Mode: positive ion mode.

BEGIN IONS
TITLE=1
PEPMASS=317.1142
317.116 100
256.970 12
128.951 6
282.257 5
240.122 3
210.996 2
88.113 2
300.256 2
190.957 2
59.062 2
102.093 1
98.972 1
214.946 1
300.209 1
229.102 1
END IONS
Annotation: Ion formula probably C16H22KO4+. This ion alone may not settle the call. tR 5.1 min.

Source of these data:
Sample origin: Mus musculus
Study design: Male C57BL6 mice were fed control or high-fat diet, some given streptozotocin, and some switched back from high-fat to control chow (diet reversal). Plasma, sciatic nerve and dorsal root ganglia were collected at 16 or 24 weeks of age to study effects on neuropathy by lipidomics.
Sample: treatment: control diet; strain: C57BL/6; material: plasma; time: 16 weeks of age
Title: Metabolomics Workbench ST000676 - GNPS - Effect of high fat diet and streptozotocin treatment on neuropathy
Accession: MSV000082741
